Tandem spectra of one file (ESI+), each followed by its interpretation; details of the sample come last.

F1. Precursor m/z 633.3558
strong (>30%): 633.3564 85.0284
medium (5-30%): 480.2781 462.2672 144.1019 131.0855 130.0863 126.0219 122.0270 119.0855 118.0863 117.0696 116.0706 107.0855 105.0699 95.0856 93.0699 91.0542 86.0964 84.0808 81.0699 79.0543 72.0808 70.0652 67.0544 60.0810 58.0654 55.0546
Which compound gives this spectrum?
By mass alone: 144.1019 C7H14NO2+, 131.0855 C10H11+, 130.0863 C6H12NO2+, 119.0855 C9H11+, 118.0863 C5H12NO2+, 117.0696 C9H9+, 116.0706 C5H10NO2+, 107.0855 C8H11+, 105.0699 C8H9+, 95.0856 C7H11+, 93.0699 C7H9+, 91.0542 C7H7+, 86.0964 C5H12N+, 85.0284 C4H5O2+, 84.0808 C5H10N+, 81.0699 C6H9+, 79.0543 C6H7+, 72.0808 C4H10N+, 70.0652 C4H8N+, 67.0544 C5H7+, 60.0810 C3H10N+, 58.0654 C3H8N+, 55.0546 C4H7+. Ranked ion formulas (unconfirmed): C34H53N2O7S+ (100% of fragment height). tR 2.8 min.

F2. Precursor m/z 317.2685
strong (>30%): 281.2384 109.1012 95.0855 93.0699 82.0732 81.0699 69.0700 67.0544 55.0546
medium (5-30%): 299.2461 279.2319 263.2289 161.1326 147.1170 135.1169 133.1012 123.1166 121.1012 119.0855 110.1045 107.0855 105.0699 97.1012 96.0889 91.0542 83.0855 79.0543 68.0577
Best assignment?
By mass alone: 109.1012 C8H13+, 107.0855 C8H11+, 105.0699 C8H9+, 97.1012 C7H13+, 95.0855 C7H11+, 93.0699 C7H9+, 91.0542 C7H7+, 83.0855 C6H11+, 81.0699 C6H9+, 79.0543 C6H7+, 69.0700 C5H9+, 67.0544 C5H7+, 55.0546 C4H7+. tR 2.8 min.

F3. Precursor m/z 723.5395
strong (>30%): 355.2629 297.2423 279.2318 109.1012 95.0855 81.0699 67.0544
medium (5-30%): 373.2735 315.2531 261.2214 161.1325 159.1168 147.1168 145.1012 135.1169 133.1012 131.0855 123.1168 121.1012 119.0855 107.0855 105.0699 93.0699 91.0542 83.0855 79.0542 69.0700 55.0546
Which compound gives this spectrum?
Ranked ion formulas (unconfirmed): C42H75O9+ (100% of fragment height). Top candidate: [M+H]+ of C42H74O9. Under C42H75O9+: fragment formulas: 373.2735 C24H37O3+, 355.2629 C24H35O2+, 315.2531 C18H35O4+, 297.2423 C18H33O3+, 279.2318 C18H31O2+, 261.2214 C18H29O+, 161.1325 C12H17+, 159.1168 C12H15+, 147.1168 C11H15+, 145.1012 C11H13+, 135.1169 C10H15+, 133.1012 C10H13+, 131.0855 C10H11+, 123.1168 C9H15+, 121.1012 C9H13+, 119.0855 C9H11+, 109.1012 C8H13+, 107.0855 C8H11+, 105.0699 C8H9+, 95.0855 C7H11+, 93.0699 C7H9+, 91.0542 C7H7+, 83.0855 C6H11+, 81.0699 C6H9+, 79.0542 C6H7+, 69.0700 C5H9+, 67.0544 C5H7+, 55.0546 C4H7+. tR 2.8 min.

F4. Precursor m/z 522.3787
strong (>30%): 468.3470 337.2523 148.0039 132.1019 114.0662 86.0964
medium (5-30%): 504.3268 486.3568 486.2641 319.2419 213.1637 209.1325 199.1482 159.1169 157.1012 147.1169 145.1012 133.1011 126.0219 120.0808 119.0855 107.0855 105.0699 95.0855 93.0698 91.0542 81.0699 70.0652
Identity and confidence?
Likely Leucocholic acid, CC(C)CC(NC(=O)CCC(C)C1CCC2C3C(O)CC4CC(O)CCC4(C)C3CC(O)C12C)C(=O)O or a close isomer (C30H51NO6, [M+H]+). tR 2.8 min.
Fragment ions: m/z 70.0652 C4H8N+ | m/z 81.0699 C6H9+ | m/z 86.0964 C5H12N+ | m/z 91.0542 C7H7+ | m/z 93.0698 C7H9+ | m/z 95.0855 C7H11+ | m/z 105.0699 C8H9+ | m/z 107.0855 C8H11+ | m/z 119.0855 C9H11+ | m/z 120.0808 C8H10N+ | m/z 132.1019 C6H14NO2+ | m/z 133.1011 C10H13+ | m/z 145.1012 C11H13+ | m/z 147.1169 C11H15+ | m/z 157.1012 C12H13+ | m/z 159.1169 C12H15+ | m/z 199.1482 C15H19+ | m/z 209.1325 C16H17+ | m/z 213.1637 C16H21+ | m/z 468.3470 C30H46NO3+ (3 H2O lost) | m/z 486.3568 C30H48NO4+ (2 H2O lost)

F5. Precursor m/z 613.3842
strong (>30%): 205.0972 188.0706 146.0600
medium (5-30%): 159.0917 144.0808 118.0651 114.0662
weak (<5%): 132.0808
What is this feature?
Ion formula probably C35H53N2O7+. This ion alone may not settle the call. tR 2.7 min.
Fragment ions: m/z 118.0651 C8H8N+ | m/z 132.0808 C9H10N+ | m/z 144.0808 C10H10N+ | m/z 146.0600 C9H8NO+ | m/z 159.0917 C10H11N2+ | m/z 188.0706 C11H10NO2+ | m/z 205.0972 C11H13N2O2+

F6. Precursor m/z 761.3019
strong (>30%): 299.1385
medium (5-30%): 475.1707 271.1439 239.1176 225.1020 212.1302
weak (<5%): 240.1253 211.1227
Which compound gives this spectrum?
C39H45N4O12+; most likely C39H44N4O12 as [M+H]+. No structure assigned. tR 2.7 min.
Structure candidates for C39H44N4O12 [M+H]+, most likely first: Bilirubin glucuronide, C=CC1=C(C)C(=Cc2[nH]c(Cc3[nH]c(C=C4NC(=O)C(C)=C4C=C)c(C)c3CCC(=O)O)c(CCC(=O)OC3OC(C(=O)O)C(O)C(O)C3O)c2C)NC1=O: 0.27 | mono(glucosyluronic acid)bilirubin, C=CC1=C(C)C(=Cc2[nH]c(Cc3[nH]c(C=C4NC(=O)C(C)=C4C=C)c(C)c3CCC(=O)OC3OC(C(=O)O)C(O)C(O)C3O)c(CCC(=O)O)c2C)NC1=O: 0.24 | C=CC1=C(C)C(=Cc2[nH]c(Cc3[nH]c(C=C4NC(=O)C(C)=C4C=C)c(C)c3CCC(=O)OC3C(O)C(O)OC(C(=O)O)C3O)c(CCC(=O)O)c2C)NC1=O: 0.06 | C=CC1=C(C)C(=Cc2[nH]c(Cc3[nH]c(C=C4NC(=O)C(C)=C4C=C)c(C)c3CCC(=O)O)c(CCC(=O)OC3C(O)C(O)OC(C(=O)O)C3O)c2C)NC1=O: 0.06 | C=CC1=C(C)C(=Cc2[nH]c(Cc3[nH]c(C=C4NC(=O)C(C)=C4C=C)c(C)c3CCC(=O)O)c(CCC(=O)OC3C(O)OC(C(=O)O)C(O)C3O)c2C)NC1=O: 0.04 | none of these: 0.33
Fragment ions: m/z 211.1227 C14H15N2+ | m/z 225.1020 C14H13N2O+ | m/z 239.1176 C15H15N2O+ | m/z 271.1439 C16H19N2O2+ | m/z 299.1385 C17H19N2O3+ | m/z 475.1707 C23H27N2O9+

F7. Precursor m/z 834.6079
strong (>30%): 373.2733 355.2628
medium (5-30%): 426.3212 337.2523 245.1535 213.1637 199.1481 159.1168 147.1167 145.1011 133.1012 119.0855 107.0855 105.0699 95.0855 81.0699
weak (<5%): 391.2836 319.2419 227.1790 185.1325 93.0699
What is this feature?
Tentatively cholic acid, CC(CCC(=O)O)C1CCC2C3C(O)CC4CC(O)CCC4(C)C3CC(O)C12C (C24H40O5, [2M+NH4]+). This ion alone may not settle the call. tR 2.7 min.
Fragment ions: m/z 81.0699 C6H9+ | m/z 93.0699 C7H9+ | m/z 95.0855 C7H11+ | m/z 105.0699 C8H9+ | m/z 107.0855 C8H11+ | m/z 119.0855 C9H11+ | m/z 133.1012 C10H13+ | m/z 145.1011 C11H13+ | m/z 147.1167 C11H15+ | m/z 159.1168 C12H15+ | m/z 185.1325 C14H17+ | m/z 199.1481 C15H19+ | m/z 213.1637 C16H21+ | m/z 227.1790 C17H23+ | m/z 245.1535 C16H21O2+ | m/z 319.2419 C24H31+ | m/z 337.2523 C24H33O+ | m/z 355.2628 C24H35O2+ | m/z 373.2733 C24H37O3+ | m/z 391.2836 C24H39O4+ | m/z 426.3212 C24H44NO5+

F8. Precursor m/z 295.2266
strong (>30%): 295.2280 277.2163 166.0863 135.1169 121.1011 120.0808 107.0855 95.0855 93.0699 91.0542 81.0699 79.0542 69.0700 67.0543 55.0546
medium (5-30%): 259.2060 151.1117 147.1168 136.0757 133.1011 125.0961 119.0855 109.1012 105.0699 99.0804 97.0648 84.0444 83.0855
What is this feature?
Losses from the precursor: H2O to 277.2163, 2 H2O to 259.2060. By mass alone: 151.1117 C10H15O+, 147.1168 C11H15+, 135.1169 C10H15+, 133.1011 C10H13+, 125.0961 C8H13O+, 121.1011 C9H13+, 119.0855 C9H11+, 109.1012 C8H13+, 107.0855 C8H11+, 105.0699 C8H9+, 99.0804 C6H11O+, 97.0648 C6H9O+, 95.0855 C7H11+, 93.0699 C7H9+, 91.0542 C7H7+, 84.0444 C4H6NO+, 83.0855 C6H11+, 81.0699 C6H9+, 79.0542 C6H7+, 69.0700 C5H9+, 67.0543 C5H7+, 55.0546 C4H7+. tR 2.7 min.

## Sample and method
Species: Mus musculus
Mass spectrometer: Q Exactive
Preparation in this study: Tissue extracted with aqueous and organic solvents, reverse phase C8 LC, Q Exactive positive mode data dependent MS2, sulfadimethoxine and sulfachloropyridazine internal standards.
Time: 89 days post infection
Method: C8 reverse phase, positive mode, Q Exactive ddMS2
Treatment: uninfected control
Material: small intestine contents
Data set: Mice GIMap Small-Intestine Positive
